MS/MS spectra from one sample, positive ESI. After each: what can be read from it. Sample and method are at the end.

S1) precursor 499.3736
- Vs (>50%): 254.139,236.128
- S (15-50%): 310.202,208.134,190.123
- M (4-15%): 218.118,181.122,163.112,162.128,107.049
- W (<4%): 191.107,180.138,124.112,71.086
Best ion formula, uncertain: C27H51N2O6+. Confidence 0.61. Retention time: 10.2 min.
Assigned peaks: 310.202 = C17H28NO4+; 254.139 = C13H20NO4+; 236.128 = C13H18NO3+; 218.118 = C13H16NO2+; 208.134 = C12H18NO2+; 190.123 = C12H16NO+; 181.122 = C11H17O2+; 163.112 = C11H15O+; 162.128 = C11H16N+; 107.049 = C7H7O+

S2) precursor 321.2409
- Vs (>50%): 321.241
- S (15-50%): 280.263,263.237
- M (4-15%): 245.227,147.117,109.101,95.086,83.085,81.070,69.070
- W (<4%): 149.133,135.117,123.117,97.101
C18H34NaO3+; most likely C18H34O3 as [M+Na]+. No structure assigned. This ion alone may not settle the call. Confidence 0.74. Retention time: 9.8 min.
Assigned peaks: 321.241 = C18H34NaO3+ precursor; 263.237 = C18H31O+ loss of H3NaO2; 245.227 = C18H29+ loss of H5NaO3; 149.133 = C11H17+; 147.117 = C11H15+; 135.117 = C10H15+; 123.117 = C9H15+; 109.101 = C8H13+; 97.101 = C7H13+; 95.086 = C7H11+; 83.085 = C6H11+; 81.070 = C6H9+; 69.070 = C5H9+

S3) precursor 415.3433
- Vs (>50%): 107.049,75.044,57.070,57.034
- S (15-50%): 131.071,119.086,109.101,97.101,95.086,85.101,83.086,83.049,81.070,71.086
C24H47O5+; most likely C24H46O5 as [M+H]+. No structure assigned. Confidence 0.80. Retention time: 10.2 min.
Possible structures for C24H48O6 [M+H-H2O]+ (probability): 3-(2,3-Dihydroxypropoxy)-2-hydroxypropyl stearate, CCCCCCCCCCCCCCCCCC(=O)OCC(O)COCC(O)CO 0.11; [2-(2,3-dihydroxypropoxy)-3-hydroxypropyl] octadecanoate, CCCCCCCCCCCCCCCCCC(=O)OCC(CO)OCC(O)CO 0.03; none of these 0.86
Assigned peaks: 131.071 = C6H11O3+; 119.086 = C9H11+; 109.101 = C8H13+; 107.049 = C7H7O+; 97.101 = C7H13+; 95.086 = C7H11+; 85.101 = C6H13+; 83.086 = C6H11+; 83.049 = C5H7O+; 81.070 = C6H9+; 75.044 = C3H7O2+; 71.086 = C5H11+; 57.070 = C4H9+; 57.034 = C3H5O+

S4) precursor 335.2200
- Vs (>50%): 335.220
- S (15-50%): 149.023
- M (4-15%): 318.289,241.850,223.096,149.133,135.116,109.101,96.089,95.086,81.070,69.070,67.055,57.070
C18H32NaO4+; most likely C18H32O4 as [M+Na]+. No structure assigned. This ion alone may not settle the call. Confidence 0.81. Retention time: 10.2 min.
Assigned peaks: 335.220 = C18H32NaO4+ precursor; 149.133 = C11H17+; 135.116 = C10H15+; 109.101 = C8H13+; 95.086 = C7H11+; 81.070 = C6H9+; 69.070 = C5H9+; 67.055 = C5H7+; 57.070 = C4H9+

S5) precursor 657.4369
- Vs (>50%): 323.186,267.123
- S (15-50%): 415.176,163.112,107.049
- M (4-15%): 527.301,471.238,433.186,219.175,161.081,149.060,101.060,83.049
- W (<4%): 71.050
[M+H]+ of C39H60O8; best candidate, uncertain: CC(C)(C)c1cc(CCC(=O)OCC(CO)(CO)COC(=O)CCc2cc(C(C)(C)C)c(O)c(C(C)(C)C)c2)cc(C(C)(C)C)c1O. Confidence 0.62. Retention time: 10.1 min.
Possible structures for C39H60O8 [M+H]+ (probability): CC(C)(C)c1cc(CCC(=O)OCC(CO)(CO)COC(=O)CCc2cc(C(C)(C)C)c(O)c(C(C)(C)C)c2)cc(C(C)(C)C)c1O 0.62; CC(C)(C)c1cc(CCC(=O)OCC(C)(COC(=O)CCc2cc(C(C)(C)C)c(O)c(C(C)(C)C)c2)C(O)O)cc(C(C)(C)C)c1O 0.07; none of these 0.31
Assigned peaks: 527.301 = C31H43O7+; 471.238 = C27H35O7+; 433.186 = C23H29O8+; 415.176 = C23H27O7+; 323.186 = C18H27O5+; 267.123 = C14H19O5+; 219.175 = C15H23O+; 163.112 = C11H15O+; 161.081 = C7H13O4+; 149.060 = C9H9O2+; 107.049 = C7H7O+; 101.060 = C5H9O2+; 83.049 = C5H7O+

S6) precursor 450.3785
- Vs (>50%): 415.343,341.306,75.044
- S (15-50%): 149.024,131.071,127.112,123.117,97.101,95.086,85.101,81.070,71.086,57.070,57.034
Tentatively 3-(2,3-Dihydroxypropoxy)-2-hydroxypropyl stearate, CCCCCCCCCCCCCCCCCC(=O)OCC(O)COCC(O)CO or a related isomer (C24H48O6, [M+NH4]+). Class: Glycerolipids. Confidence 0.54. Retention time: 10.2 min.
Possible structures for C24H48O6 [M+NH4]+ (probability): 3-(2,3-Dihydroxypropoxy)-2-hydroxypropyl stearate, CCCCCCCCCCCCCCCCCC(=O)OCC(O)COCC(O)CO 0.54; CCCCCCCCCCCCCCCCCC(=O)OC(CO)COCC(O)CO 0.09; CC(C)CCCCCCCCCCCCCCC(=O)OCC(O)COCC(O)CO 0.05; [2-(2,3-dihydroxypropoxy)-3-hydroxypropyl] octadecanoate, CCCCCCCCCCCCCCCCCC(=O)OCC(CO)OCC(O)CO 0.03; none of these 0.29
Assigned peaks: 415.343 = C24H47O5+ loss of H2O + NH3; 341.306 = C21H41O3+; 131.071 = C6H11O3+; 127.112 = C8H15O+; 123.117 = C9H15+; 97.101 = C7H13+; 95.086 = C7H11+; 85.101 = C6H13+; 81.070 = C6H9+; 75.044 = C3H7O2+; 71.086 = C5H11+; 57.070 = C4H9+; 57.034 = C3H5O+

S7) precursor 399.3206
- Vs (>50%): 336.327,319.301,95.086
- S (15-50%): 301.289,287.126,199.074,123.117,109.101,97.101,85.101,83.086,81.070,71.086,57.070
Low-mass fragments fit 123.117 C9H15+, 109.101 C8H13+, 97.101 C7H13+, 95.086 C7H11+, 85.101 C6H13+, 83.086 C6H11+, 81.070 C6H9+, 71.086 C5H11+, 57.070 C4H9+. Retention time: 9.7 min.

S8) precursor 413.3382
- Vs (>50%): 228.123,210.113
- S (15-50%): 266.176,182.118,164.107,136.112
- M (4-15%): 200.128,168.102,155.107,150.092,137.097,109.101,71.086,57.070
Best ion formula, uncertain: C23H45N2O4+. Confidence 0.78. Retention time: 10.3 min.
Assigned peaks: 228.123 = C11H18NO4+; 210.113 = C11H16NO3+; 200.128 = C10H18NO3+; 182.118 = C10H16NO2+; 168.102 = C9H14NO2+; 164.107 = C10H14NO+; 155.107 = C9H15O2+; 150.092 = C9H12NO+; 137.097 = C9H13O+; 136.112 = C9H14N+; 109.101 = C8H13+; 71.086 = C5H11+; 57.070 = C4H9+

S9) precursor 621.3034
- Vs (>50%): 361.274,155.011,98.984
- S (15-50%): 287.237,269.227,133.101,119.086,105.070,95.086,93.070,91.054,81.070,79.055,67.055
A weak lead: LPI 20:4, C29H49O12P, [M+H]+. Confidence 0.64. Retention time: 10.0 min.
Assigned peaks: 361.274 = C23H37O3+; 287.237 = C20H31O+; 269.227 = C20H29+; 155.011 = C3H8O5P+; 133.101 = C10H13+; 119.086 = C9H11+; 105.070 = C8H9+; 98.984 = H4O4P+; 95.086 = C7H11+; 93.070 = C7H9+; 91.054 = C7H7+; 81.070 = C6H9+; 79.055 = C6H7+; 67.055 = C5H7+

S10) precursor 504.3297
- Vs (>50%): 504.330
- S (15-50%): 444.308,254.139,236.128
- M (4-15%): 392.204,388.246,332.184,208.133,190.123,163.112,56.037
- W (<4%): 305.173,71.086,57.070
Best ion formula, uncertain: C27H47NNaO6+. Confidence 0.61. Retention time: 10.3 min.
Assigned peaks: 504.330 = C27H47NNaO6+ precursor; 444.308 = C25H43NNaO4+ loss of C2H4O2; 392.204 = C19H31NNaO6+; 388.246 = C21H35NNaO4+; 332.184 = C17H27NNaO4+; 305.173 = C16H26NaO4+; 254.139 = C13H20NO4+; 236.128 = C13H18NO3+; 208.133 = C12H18NO2+; 190.123 = C12H16NO+; 163.112 = C11H15O+; 71.086 = C5H11+; 57.070 = C4H9+

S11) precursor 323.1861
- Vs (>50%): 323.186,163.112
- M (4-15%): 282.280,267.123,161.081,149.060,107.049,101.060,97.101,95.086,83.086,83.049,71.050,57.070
Best ion formula, uncertain: C18H27O5+. This spectrum alone may not be enough to confirm it. Confidence 0.59. Retention time: 10.2 min.
Assigned peaks: 323.186 = C18H27O5+ precursor; 267.123 = C14H19O5+ loss of C4H8; 163.112 = C11H15O+; 161.081 = C7H13O4+; 149.060 = C9H9O2+; 107.049 = C7H7O+; 101.060 = C5H9O2+; 97.101 = C7H13+; 95.086 = C7H11+; 83.086 = C6H11+; 83.049 = C5H7O+; 71.050 = C4H7O+; 57.070 = C4H9+

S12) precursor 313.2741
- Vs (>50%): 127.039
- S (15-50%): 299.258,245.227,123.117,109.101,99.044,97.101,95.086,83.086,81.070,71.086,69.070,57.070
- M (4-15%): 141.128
C19H37O3+; most likely C19H36O3 as [M+H]+. No structure assigned. Confidence 0.95. Retention time: 10.3 min.
Possible structures for C19H36O3 [M+H]+ (probability): Methyl 10-oxooctadecanoate, CCCCCCCCC(=O)CCCCCCCCC(=O)OC 0.27; none of these 0.73
Assigned peaks: 299.258 = C18H35O3+ loss of CH2; 245.227 = C18H29+ loss of CH8O3; 141.128 = C9H17O+; 123.117 = C9H15+; 109.101 = C8H13+; 99.044 = C5H7O2+; 97.101 = C7H13+; 95.086 = C7H11+; 83.086 = C6H11+; 81.070 = C6H9+; 71.086 = C5H11+; 69.070 = C5H9+; 57.070 = C4H9+

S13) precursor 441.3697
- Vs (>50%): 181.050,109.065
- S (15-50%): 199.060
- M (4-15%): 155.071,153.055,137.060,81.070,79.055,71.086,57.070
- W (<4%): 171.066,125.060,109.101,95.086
Low-mass fragments fit 155.071 C8H11O3+, 153.055 C8H9O3+, 109.065 C7H9O+, 81.070 C6H9+, 79.055 C6H7+, 71.086 C5H11+, 57.070 C4H9+. Retention time: 10.3 min.

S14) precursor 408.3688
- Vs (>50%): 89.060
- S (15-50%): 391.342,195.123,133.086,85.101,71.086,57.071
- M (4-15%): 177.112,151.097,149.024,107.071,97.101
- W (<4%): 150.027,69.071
Tentatively 2-[2-[2-(2-tetradecoxyethoxy)ethoxy]ethoxy]ethanol, CCCCCCCCCCCCCCOCCOCCOCCOCCO or a related isomer (C22H46O5, [M+NH4]+). Confidence 0.69. Retention time: 10.1 min.
Possible structures for C22H46O5 [M+NH4]+ (probability): 2-[2-[2-(2-tetradecoxyethoxy)ethoxy]ethoxy]ethanol, CCCCCCCCCCCCCCOCCOCCOCCOCCO 0.69; none of these 0.31
Assigned peaks: 391.342 = C22H47O5+ loss of NH3; 195.123 = C8H19O5+; 151.097 = C6H15O4+; 107.071 = C4H11O3+; 97.101 = C7H13+; 85.101 = C6H13+; 71.086 = C5H11+; 57.071 = C4H9+

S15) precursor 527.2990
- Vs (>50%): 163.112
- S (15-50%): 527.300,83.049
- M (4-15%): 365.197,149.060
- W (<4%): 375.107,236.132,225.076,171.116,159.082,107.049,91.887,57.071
Low-mass fragments fit 163.112 C11H15O+, 83.049 C5H7O+. Retention time: 10.2 min.

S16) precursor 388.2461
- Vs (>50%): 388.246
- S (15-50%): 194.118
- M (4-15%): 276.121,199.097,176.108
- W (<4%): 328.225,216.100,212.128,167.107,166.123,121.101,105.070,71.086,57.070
C21H35NNaO4+; most likely C21H35NO4 as [M+Na]+. No structure assigned. This ion alone may not settle the call. Confidence 0.79. Retention time: 9.9 min.
Assigned peaks: 388.246 = C21H35NNaO4+ precursor; 328.225 = C19H31NNaO2+ loss of C2H4O2; 276.121 = C13H19NNaO4+; 216.100 = C11H15NNaO2+; 212.128 = C11H18NO3+; 199.097 = C10H15O4+; 194.118 = C11H16NO2+; 176.108 = C11H14NO+; 167.107 = C10H15O2+; 166.123 = C10H16NO+; 121.101 = C9H13+; 105.070 = C8H9+; 71.086 = C5H11+; 57.070 = C4H9+

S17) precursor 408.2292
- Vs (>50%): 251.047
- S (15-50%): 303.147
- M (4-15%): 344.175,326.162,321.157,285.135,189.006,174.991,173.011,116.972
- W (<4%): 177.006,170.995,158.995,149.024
Tentatively Isodecyl diphenyl phosphate, CC(C)CCCCCCCOP(=O)(Oc1ccccc1)Oc1ccccc1 or a related isomer (C22H31O4P, [M+NH4]+). Confidence 0.53. Retention time: 9.9 min.
Possible structures for C22H31O4P [M+NH4]+ (probability): Isodecyl diphenyl phosphate, CC(C)CCCCCCCOP(=O)(Oc1ccccc1)Oc1ccccc1 0.33; none of these 0.67
Assigned peaks: 251.047 = C12H12O4P+

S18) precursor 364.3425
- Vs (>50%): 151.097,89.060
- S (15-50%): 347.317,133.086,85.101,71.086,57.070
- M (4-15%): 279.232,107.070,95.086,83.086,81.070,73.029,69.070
Tentatively 2-[2-(2-tetradecoxyethoxy)ethoxy]ethanol, CCCCCCCCCCCCCCOCCOCCOCCO or a related isomer (C20H42O4, [M+NH4]+). Confidence 0.58. Retention time: 10.1 min.
Possible structures for C20H42O4 [M+NH4]+ (probability): 2-[2-(2-tetradecoxyethoxy)ethoxy]ethanol, CCCCCCCCCCCCCCOCCOCCOCCO 0.58; none of these 0.42
Assigned peaks: 347.317 = C20H43O4+ loss of NH3; 151.097 = C6H15O4+; 107.070 = C4H11O3+; 95.086 = C7H11+; 85.101 = C6H13+; 83.086 = C6H11+; 81.070 = C6H9+; 73.029 = C3H5O2+; 71.086 = C5H11+; 69.070 = C5H9+; 57.070 = C4H9+

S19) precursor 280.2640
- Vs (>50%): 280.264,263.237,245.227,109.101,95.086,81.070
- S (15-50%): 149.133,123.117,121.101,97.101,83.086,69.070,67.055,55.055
A weak lead: FA 18:2 amide, C18H33NO, [M+H]+. Confidence 0.66. Retention time: 9.9 min.
Assigned peaks: 280.264 = C18H34NO+ precursor; 263.237 = C18H31O+ loss of NH3; 245.227 = C18H29+ loss of H2O + NH3; 149.133 = C11H17+; 123.117 = C9H15+; 121.101 = C9H13+; 109.101 = C8H13+; 97.101 = C7H13+; 95.086 = C7H11+; 83.086 = C6H11+; 81.070 = C6H9+; 69.070 = C5H9+; 67.055 = C5H7+; 55.055 = C4H7+

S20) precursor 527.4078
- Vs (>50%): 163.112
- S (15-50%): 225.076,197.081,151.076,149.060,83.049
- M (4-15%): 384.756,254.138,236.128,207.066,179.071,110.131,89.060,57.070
Low-mass fragments fit 163.112 C11H15O+, 151.076 C9H11O2+, 89.060 C4H9O2+, 83.049 C5H7O+, 57.070 C4H9+. Retention time: 10.2 min.

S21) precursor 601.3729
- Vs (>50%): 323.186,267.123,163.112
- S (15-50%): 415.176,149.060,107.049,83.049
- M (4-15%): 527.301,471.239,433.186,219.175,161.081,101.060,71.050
Best ion formula, uncertain: C35H53O8+. Confidence 0.63. Retention time: 10.1 min.
Possible structures for C35H52O8 [M+H]+ (probability): CC(C)(C)c1cc(CCC(=O)OCC(CO)(CO)COC(=O)CCc2cc(C(C)(C)C)c(O)c(C(C)(C)C)c2)ccc1O (in silico) 0.16; none of these 0.84
Assigned peaks: 527.301 = C31H43O7+ loss of C4H10O; 471.239 = C27H35O7+; 433.186 = C23H29O8+; 415.176 = C23H27O7+; 323.186 = C18H27O5+; 267.123 = C14H19O5+; 219.175 = C15H23O+; 163.112 = C11H15O+; 161.081 = C7H13O4+; 149.060 = C9H9O2+; 107.049 = C7H7O+; 101.060 = C5H9O2+; 83.049 = C5H7O+; 71.050 = C4H7O+

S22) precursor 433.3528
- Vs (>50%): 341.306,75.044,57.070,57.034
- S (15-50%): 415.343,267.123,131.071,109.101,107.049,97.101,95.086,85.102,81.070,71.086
Tentatively 3-(2,3-Dihydroxypropoxy)-2-hydroxypropyl stearate, CCCCCCCCCCCCCCCCCC(=O)OCC(O)COCC(O)CO or a related isomer (C24H48O6, [M+H]+). Class: Glycerolipids. Confidence 0.58. Retention time: 10.2 min.
Possible structures for C24H48O6 [M+H]+ (probability): 3-(2,3-Dihydroxypropoxy)-2-hydroxypropyl stearate, CCCCCCCCCCCCCCCCCC(=O)OCC(O)COCC(O)CO 0.58; [2-(2,3-dihydroxypropoxy)-3-hydroxypropyl] octadecanoate, CCCCCCCCCCCCCCCCCC(=O)OCC(CO)OCC(O)CO 0.07; CCCCCCCCCCCCCCCCCC(=O)OC(CO)COCC(O)CO 0.06; CC(C)CCCCCCCCCCCCCCC(=O)OCC(O)COCC(O)CO 0.03; none of these 0.26
Assigned peaks: 415.343 = C24H47O5+ loss of H2O; 341.306 = C21H41O3+ loss of C3H8O3; 131.071 = C6H11O3+; 109.101 = C8H13+; 107.049 = C7H7O+; 97.101 = C7H13+; 95.086 = C7H11+; 85.102 = C6H13+; 81.070 = C6H9+; 75.044 = C3H7O2+; 71.086 = C5H11+; 57.070 = C4H9+; 57.034 = C3H5O+

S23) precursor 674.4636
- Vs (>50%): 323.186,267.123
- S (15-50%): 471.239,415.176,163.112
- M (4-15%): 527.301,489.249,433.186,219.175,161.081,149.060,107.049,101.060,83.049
Likely CC(C)(C)c1cc(CCC(=O)OCC(CO)(CO)COC(=O)CCc2cc(C(C)(C)C)c(O)c(C(C)(C)C)c2)cc(C(C)(C)C)c1O (C39H60O8, [M+NH4]+). Class: Benzene and substituted derivatives. Confidence 0.77. Retention time: 10.1 min.
Possible structures for C39H60O8 [M+NH4]+ (probability): CC(C)(C)c1cc(CCC(=O)OCC(CO)(CO)COC(=O)CCc2cc(C(C)(C)C)c(O)c(C(C)(C)C)c2)cc(C(C)(C)C)c1O 0.77; none of these 0.23
Assigned peaks: 489.249 = C27H37O8+; 433.186 = C23H29O8+; 323.186 = C18H27O5+; 267.123 = C14H19O5+; 219.175 = C15H23O+; 163.112 = C11H15O+; 161.081 = C7H13O4+; 149.060 = C9H9O2+; 107.049 = C7H7O+ hydroxybenzyl; 101.060 = C5H9O2+; 83.049 = C5H7O+

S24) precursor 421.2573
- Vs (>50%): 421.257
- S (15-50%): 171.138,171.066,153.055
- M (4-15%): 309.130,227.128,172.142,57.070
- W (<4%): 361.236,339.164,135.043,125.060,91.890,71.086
C22H38NaO6+; most likely C22H38O6 as [M+Na]+. No structure assigned. Confidence 0.72. Retention time: 10.2 min.
Assigned peaks: 421.257 = C22H38NaO6+ precursor; 361.236 = C20H34NaO4+ loss of C2H4O2; 227.128 = C12H19O4+; 171.138 = C10H19O2+; 171.066 = C8H11O4+; 153.055 = C8H9O3+; 135.043 = C8H7O2+; 125.060 = C7H9O2+; 71.086 = C5H11+; 57.070 = C4H9+

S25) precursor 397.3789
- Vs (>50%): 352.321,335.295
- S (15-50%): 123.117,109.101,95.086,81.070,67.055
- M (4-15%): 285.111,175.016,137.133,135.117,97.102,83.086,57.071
Best ion formula, uncertain: C24H49N2O2+. This ion alone may not settle the call. Confidence 0.52. Retention time: 9.9 min.
Assigned peaks: 352.321 = C22H42NO2+ loss of C2H7N; 137.133 = C10H17+; 135.117 = C10H15+; 123.117 = C9H15+; 109.101 = C8H13+; 97.102 = C7H13+; 95.086 = C7H11+; 83.086 = C6H11+; 81.070 = C6H9+; 67.055 = C5H7+; 57.071 = C4H9+

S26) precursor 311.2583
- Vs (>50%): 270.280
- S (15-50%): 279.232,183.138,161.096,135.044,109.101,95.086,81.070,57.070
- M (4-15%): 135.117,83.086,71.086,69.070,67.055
Composition C19H35O3+; not identified further. This scan alone may not settle the call. Confidence 0.96. Retention time: 10.1 min.
Assigned peaks: 279.232 = C18H31O2+ loss of CH4O; 183.138 = C11H19O2+; 161.096 = C11H13O+; 135.117 = C10H15+; 109.101 = C8H13+; 95.086 = C7H11+; 83.086 = C6H11+; 81.070 = C6H9+; 71.086 = C5H11+; 69.070 = C5H9+; 67.055 = C5H7+; 57.070 = C4H9+

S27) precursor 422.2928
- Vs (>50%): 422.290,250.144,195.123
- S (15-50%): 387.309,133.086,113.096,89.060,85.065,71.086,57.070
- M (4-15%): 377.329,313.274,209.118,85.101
Low-mass fragments fit 133.086 C6H13O3+, 113.096 C7H13O+, 89.060 C4H9O2+, 85.101 C6H13+, 85.065 C5H9O+, 71.086 C5H11+, 57.070 C4H9+. Retention time: 9.8 min.

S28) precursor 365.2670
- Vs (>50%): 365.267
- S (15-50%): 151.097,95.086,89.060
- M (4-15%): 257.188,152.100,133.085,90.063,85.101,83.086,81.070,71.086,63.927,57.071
Best ion formula, uncertain: C20H38NaO4+. This ion alone may not settle the call. Confidence 0.79. Retention time: 10.1 min.
Assigned peaks: 365.267 = C20H38NaO4+ precursor; 151.097 = C6H15O4+; 95.086 = C7H11+; 85.101 = C6H13+; 83.086 = C6H11+; 81.070 = C6H9+; 71.086 = C5H11+; 57.071 = C4H9+

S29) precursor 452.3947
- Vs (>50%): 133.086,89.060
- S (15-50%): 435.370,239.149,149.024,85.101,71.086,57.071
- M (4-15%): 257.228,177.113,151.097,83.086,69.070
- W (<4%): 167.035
Tentatively CCCCCCCCCCCCCCOCCOCCOCCOCCOCCO or a related isomer (C24H50O6, [M+NH4]+). Confidence 0.54. Retention time: 10.1 min.
Possible structures for C24H50O6 [M+NH4]+ (probability): CCCCCCCCCCCCCCOCCOCCOCCOCCOCCO 0.54; none of these 0.46
Assigned peaks: 435.370 = C24H51O6+ loss of NH3; 239.149 = C10H23O6+; 151.097 = C6H15O4+; 85.101 = C6H13+; 83.086 = C6H11+; 71.086 = C5H11+; 69.070 = C5H9+; 57.071 = C4H9+

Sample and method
Organism or sample type: Mus musculus
Mass spectrometer: Q Exactive
Study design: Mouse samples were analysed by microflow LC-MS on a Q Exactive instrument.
Preparation in this study: Microflow LC on a Q Exactive.
Method: microflow LC, Q Exactive
Title: 07192021 samples QE data
Tags: mouse
